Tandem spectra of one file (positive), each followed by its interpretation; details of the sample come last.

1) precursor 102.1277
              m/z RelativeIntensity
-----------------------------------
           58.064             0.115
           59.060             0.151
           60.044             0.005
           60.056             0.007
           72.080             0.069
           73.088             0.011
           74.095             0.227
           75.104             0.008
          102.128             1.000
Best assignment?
Tentative composition C6H16N+. This spectrum alone may not be enough to confirm it. Observed at 27.2 min.

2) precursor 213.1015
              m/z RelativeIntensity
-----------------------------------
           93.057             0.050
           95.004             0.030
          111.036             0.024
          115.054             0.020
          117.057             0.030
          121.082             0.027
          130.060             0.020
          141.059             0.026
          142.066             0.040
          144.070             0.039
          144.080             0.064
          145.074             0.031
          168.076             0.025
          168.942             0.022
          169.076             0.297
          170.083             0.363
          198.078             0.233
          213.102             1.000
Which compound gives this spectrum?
C13H13N2O+; most likely C13H12N2O as [M+H]+. No structure assigned. A better scan would help confirm this. Confidence 0.83. Observed at 27.1 min.
Structure candidates for C13H12N2O [M+H]+, most likely first: Harmine, COc1ccc2c(c1)[nH]c1c(C)nccc12 (0.32) | 6-Methoxyharman, COc1ccc2[nH]c3c(C)nccc3c2c1 (0.09) | other (0.59)
Fragment ions: m/z 213.102 precursor | m/z 198.078 C12H10N2O+• | m/z 169.076 C11H9N2+ (loss of C2H4O) | m/z 142.066 C10H8N+ (loss of C3H5NO) | m/z 115.054 C9H7+ (loss of C4H6N2O) | m/z 93.057 C6H7N+•

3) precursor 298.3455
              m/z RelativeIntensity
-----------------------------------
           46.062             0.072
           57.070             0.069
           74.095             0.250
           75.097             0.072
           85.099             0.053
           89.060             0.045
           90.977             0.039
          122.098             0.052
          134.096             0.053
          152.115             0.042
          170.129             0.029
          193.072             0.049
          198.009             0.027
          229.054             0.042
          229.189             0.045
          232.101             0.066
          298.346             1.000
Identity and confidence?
Tentative composition C20H44N+. Observed at 27.1 min.

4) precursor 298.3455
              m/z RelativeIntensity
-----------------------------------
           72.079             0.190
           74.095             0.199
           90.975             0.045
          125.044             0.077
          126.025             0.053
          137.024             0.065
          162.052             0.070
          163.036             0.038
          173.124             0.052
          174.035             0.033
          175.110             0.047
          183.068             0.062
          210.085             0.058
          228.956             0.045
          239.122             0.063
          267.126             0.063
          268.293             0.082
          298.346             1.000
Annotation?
Ion formula C20H44N+; adduct and structure open. A better scan would help confirm this. Observed at 27.1 min.

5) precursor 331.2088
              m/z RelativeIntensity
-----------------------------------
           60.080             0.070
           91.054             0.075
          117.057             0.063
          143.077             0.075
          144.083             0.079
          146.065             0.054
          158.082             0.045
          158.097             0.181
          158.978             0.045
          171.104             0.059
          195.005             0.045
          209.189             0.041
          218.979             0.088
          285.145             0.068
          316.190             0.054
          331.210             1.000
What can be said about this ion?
Low-mass fragments fit 91.054 C7H7+. Often a marker: 91.054 (benzyl or tropylium); isomers are possible. Observed at 27.2 min.

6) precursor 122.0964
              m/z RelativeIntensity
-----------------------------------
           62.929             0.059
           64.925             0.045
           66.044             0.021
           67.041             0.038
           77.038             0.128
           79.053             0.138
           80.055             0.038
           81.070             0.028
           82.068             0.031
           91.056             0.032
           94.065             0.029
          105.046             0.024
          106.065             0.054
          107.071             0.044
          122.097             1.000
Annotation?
C8H12N+; most likely C8H11N as [M+H]+. No structure assigned. Observed at 27.2 min.

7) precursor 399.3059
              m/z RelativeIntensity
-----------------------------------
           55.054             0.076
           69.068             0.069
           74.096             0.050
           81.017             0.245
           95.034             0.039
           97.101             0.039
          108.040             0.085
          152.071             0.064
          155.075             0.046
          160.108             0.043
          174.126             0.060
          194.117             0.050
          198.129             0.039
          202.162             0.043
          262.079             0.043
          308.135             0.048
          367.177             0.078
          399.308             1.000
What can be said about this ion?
Low-mass fragments fit 160.108 C6H14N3O2+, 152.071 C8H10NO2+, 97.101 C7H13+, 55.054 C4H7+. Observed at 27.1 min.

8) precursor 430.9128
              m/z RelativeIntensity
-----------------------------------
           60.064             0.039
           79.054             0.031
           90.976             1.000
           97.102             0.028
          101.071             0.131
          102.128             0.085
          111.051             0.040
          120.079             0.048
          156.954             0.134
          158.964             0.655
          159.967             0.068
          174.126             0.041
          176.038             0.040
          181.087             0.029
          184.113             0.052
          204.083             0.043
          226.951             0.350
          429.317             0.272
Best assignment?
Likely inorganic or metal-containing ion. Confidence 0.80. Observed at 27.2 min.

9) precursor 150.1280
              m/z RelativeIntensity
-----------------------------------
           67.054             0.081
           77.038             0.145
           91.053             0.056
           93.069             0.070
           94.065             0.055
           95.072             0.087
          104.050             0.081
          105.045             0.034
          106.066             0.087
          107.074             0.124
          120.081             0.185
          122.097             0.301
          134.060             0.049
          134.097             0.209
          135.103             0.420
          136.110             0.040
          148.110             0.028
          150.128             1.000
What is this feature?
Ion formula C10H16N+; adduct and structure open. Confidence 0.99. Observed at 27.2 min.
Fragment ions: m/z 150.128 precursor | m/z 134.097 C9H12N+ (loss of CH4) | m/z 122.097 C8H12N+ (loss of C2H4) | m/z 120.081 C8H10N+ (loss of C2H6) | m/z 107.074 C7H9N+• | m/z 106.066 C7H8N+ (loss of C3H8) | m/z 94.065 C6H8N+ (loss of C4H8) | m/z 93.069 C7H9+ (loss of C3H7N) | m/z 77.038 C6H5+ (loss of C4H11N) | m/z 67.054 C5H7+ (loss of C5H9N)

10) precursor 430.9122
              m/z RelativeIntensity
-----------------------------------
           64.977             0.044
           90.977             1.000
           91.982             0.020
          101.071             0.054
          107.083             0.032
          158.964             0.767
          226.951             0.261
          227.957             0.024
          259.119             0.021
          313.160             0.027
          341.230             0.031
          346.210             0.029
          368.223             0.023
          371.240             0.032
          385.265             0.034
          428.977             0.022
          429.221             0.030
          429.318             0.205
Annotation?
Likely salt cluster ion: C6H6O12Na7+. Confidence 0.84. Observed at 27.2 min.

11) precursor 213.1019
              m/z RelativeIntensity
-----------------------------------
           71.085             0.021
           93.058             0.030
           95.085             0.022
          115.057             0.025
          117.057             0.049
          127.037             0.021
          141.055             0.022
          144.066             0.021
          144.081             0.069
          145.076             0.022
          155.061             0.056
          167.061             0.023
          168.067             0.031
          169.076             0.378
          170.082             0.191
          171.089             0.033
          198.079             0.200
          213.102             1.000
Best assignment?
[M+H]+ of C13H12N2O, probably Harmine, COc1ccc2c(c1)[nH]c1c(C)nccc12. Likely class: Harmala alkaloids. Confidence 0.85. Observed at 27.1 min.
Structure candidates for C13H12N2O [M+H]+, most likely first: Harmine, COc1ccc2c(c1)[nH]c1c(C)nccc12 (0.85) | other (0.15)
Fragment ions: m/z 213.102 precursor | m/z 198.079 C12H10N2O+• | m/z 169.076 C11H9N2+ (loss of C2H4O) | m/z 167.061 C11H7N2+ (loss of C2H6O) | m/z 155.061 C10H7N2+ (loss of C3H6O) | m/z 145.076 C9H9N2+ (loss of C4H4O) | m/z 144.081 C10H10N+ (loss of C3H3NO) | m/z 117.057 C8H7N+•

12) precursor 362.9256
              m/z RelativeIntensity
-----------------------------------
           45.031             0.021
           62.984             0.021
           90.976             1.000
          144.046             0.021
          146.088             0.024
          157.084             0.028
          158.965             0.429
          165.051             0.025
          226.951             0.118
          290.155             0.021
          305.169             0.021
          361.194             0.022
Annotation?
Likely salt cluster ion: C5H5O10Na6+. Confidence 0.94. Observed at 27.2 min.

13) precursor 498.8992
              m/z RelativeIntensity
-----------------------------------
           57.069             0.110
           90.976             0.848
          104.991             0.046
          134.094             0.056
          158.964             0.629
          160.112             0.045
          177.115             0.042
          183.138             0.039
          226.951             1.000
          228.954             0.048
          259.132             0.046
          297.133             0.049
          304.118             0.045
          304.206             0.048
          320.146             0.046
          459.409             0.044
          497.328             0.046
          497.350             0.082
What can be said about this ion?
Likely salt cluster ion: C7H3O10F6Na6+. Confidence 0.96. Observed at 27.2 min.

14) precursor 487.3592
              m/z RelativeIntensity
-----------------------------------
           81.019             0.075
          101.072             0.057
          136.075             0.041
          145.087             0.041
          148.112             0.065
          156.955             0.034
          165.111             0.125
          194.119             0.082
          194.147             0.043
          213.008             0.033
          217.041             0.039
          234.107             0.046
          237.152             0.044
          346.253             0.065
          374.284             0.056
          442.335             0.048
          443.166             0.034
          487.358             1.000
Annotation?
Low-mass fragments fit 148.112 C10H14N+, 145.087 C7H13O3+, 101.072 C4H9N2O+. Observed at 27.2 min.

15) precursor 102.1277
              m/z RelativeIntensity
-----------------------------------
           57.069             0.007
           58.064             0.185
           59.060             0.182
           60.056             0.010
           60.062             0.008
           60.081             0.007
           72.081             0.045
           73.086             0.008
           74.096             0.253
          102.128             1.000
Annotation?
Tentative composition C6H16N+. This spectrum alone may not be enough to confirm it. Observed at 27.1 min.

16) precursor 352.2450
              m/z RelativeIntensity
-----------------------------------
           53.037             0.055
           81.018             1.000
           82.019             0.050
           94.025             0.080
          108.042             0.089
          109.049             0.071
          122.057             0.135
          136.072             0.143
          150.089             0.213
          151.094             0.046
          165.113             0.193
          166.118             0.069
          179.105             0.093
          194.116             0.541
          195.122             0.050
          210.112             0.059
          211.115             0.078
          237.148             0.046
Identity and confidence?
C18H35NNaO4+; most likely C18H35NO4 as [M+Na]+. No structure assigned. Confidence 0.74. Observed at 27.1 min.
Structure candidates for C18H35NO4 [M+Na]+, most likely first: CCCCCCCCC1OOC(CCCCCCCC(N)=O)O1 (in silico) (0.19) | other (0.81)
Fragment ions: m/z 194.116 C9H17NNaO2+ | m/z 179.105 C9H16NaO2+ | m/z 165.113 C7H17O4+ | m/z 150.089 C7H13NNaO+ | m/z 122.057 C5H9NNaO+ | m/z 109.049 C3H9O4+ | m/z 108.042 C4H7NNaO+ | m/z 81.018 CH5O4+

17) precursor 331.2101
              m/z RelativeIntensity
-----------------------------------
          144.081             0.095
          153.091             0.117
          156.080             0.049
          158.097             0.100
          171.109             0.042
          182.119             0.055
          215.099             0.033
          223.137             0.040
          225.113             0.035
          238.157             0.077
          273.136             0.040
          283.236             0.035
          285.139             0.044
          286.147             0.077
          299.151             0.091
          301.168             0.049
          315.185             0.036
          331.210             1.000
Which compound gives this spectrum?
Unassigned. Observed at 27.1 min.

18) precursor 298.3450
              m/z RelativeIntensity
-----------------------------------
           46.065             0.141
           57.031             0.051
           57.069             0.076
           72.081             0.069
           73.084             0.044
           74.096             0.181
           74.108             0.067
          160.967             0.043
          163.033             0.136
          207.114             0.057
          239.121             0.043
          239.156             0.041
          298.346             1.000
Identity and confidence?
Ion formula C20H44N+; adduct and structure open. A better scan would help confirm this. Observed at 27.1 min.

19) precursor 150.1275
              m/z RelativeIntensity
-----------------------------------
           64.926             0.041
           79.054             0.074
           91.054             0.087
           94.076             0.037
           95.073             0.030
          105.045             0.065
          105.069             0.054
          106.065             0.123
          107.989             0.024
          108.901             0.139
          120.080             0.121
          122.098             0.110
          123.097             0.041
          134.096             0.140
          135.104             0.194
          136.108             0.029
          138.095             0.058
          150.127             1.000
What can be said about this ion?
Ion formula C10H16N+; adduct and structure open. A better scan would help confirm this. Confidence 0.97. Observed at 27.1 min.
Fragment ions: m/z 150.127 precursor | m/z 135.104 C9H13N+• | m/z 134.096 C9H12N+ (loss of CH4) | m/z 122.098 C8H12N+ (loss of C2H4) | m/z 120.080 C8H10N+ (loss of C2H6) | m/z 106.065 C7H8N+ (loss of C3H8) | m/z 91.054 C7H7+ (loss of C3H9N) | m/z 79.054 C6H7+ (loss of C4H9N)

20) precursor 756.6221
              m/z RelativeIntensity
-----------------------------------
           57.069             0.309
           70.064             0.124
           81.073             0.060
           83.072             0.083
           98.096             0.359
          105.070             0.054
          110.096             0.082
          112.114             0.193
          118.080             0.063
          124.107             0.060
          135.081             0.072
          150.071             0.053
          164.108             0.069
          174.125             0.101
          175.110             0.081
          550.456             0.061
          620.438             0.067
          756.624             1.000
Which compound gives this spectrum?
Low-mass fragments fit 164.108 C10H14NO+, 135.081 C9H11O+, 110.096 C7H12N+, 105.070 C8H9+, 98.096 C6H12N+. Observed at 27.2 min.

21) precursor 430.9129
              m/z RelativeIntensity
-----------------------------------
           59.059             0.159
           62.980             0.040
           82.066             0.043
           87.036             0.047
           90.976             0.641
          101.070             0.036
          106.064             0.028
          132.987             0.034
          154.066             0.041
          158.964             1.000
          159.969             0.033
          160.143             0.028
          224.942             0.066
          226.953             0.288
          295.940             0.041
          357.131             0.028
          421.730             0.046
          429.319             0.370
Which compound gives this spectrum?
Likely salt cluster ion: C6H6O12Na7+. Confidence 0.84. Observed at 27.2 min.

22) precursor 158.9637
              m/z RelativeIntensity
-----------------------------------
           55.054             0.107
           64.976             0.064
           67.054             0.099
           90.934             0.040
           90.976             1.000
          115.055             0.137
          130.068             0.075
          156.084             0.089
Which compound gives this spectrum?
Likely inorganic or metal-containing ion. Confidence 0.80. Observed at 27.2 min.

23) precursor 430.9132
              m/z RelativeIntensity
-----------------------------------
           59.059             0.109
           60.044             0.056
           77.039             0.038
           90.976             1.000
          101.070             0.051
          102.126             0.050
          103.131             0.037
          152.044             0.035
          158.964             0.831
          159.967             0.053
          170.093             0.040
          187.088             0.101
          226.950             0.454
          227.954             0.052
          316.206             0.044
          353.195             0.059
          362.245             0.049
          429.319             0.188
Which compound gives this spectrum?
Likely inorganic or metal-containing ion. Confidence 0.80. Observed at 27.2 min.

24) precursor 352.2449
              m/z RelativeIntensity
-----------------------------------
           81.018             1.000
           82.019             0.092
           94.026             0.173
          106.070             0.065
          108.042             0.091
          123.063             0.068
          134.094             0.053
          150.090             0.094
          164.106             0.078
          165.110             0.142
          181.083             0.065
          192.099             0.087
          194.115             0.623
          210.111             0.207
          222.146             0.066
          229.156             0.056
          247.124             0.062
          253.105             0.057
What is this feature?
C18H35NNaO4+; most likely C18H35NO4 as [M+Na]+. No structure assigned. Confidence 0.74. Observed at 27.1 min.
Structure candidates for C18H35NO4 [M+Na]+, most likely first: CCCCCCCCC1OOC(CCCCCCCC(N)=O)O1 (in silico) (0.19) | other (0.81)
Fragment ions: m/z 222.146 C11H21NNaO2+ | m/z 210.111 C9H17NNaO3+ | m/z 194.115 C9H17NNaO2+ | m/z 192.099 C9H15NNaO2+ | m/z 164.106 C10H14NO+ | m/z 150.090 C7H13NNaO+ | m/z 134.094 C7H13NNa+ | m/z 108.042 C4H7NNaO+ | m/z 94.026 C3H5NNaO+ | m/z 81.018 CH5O4+

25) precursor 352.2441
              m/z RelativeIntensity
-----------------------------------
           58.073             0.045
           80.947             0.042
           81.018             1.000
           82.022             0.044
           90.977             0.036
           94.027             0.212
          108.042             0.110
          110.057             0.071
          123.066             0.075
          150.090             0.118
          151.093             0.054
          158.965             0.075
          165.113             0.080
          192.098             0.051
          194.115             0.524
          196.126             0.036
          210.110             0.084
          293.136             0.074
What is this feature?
C18H35NNaO4+; most likely C18H35NO4 as [M+Na]+. No structure assigned. Confidence 0.73. Observed at 27.1 min.
Structure candidates for C18H35NO4 [M+Na]+, most likely first: CCCCCCCCC1OOC(CCCCCCCC(N)=O)O1 (in silico) (0.19) | other (0.81)
Fragment ions: m/z 210.110 C9H17NNaO3+ | m/z 194.115 C9H17NNaO2+ | m/z 165.113 C7H17O4+ | m/z 150.090 C7H13NNaO+ | m/z 123.066 C4H11O4+ | m/z 108.042 C4H7NNaO+ | m/z 94.027 C3H5NNaO+ | m/z 81.018 CH5O4+

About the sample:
Organism or sample type: Pseudomonas aeruginosa
Instrument: timsTOF Pro
Medium: LB medium
Time: grown to OD600 about 2
Method: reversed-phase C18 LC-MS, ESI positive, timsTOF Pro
Material: bacterial cell pellet
Extract: methanol
Strain: isolate F2224
Data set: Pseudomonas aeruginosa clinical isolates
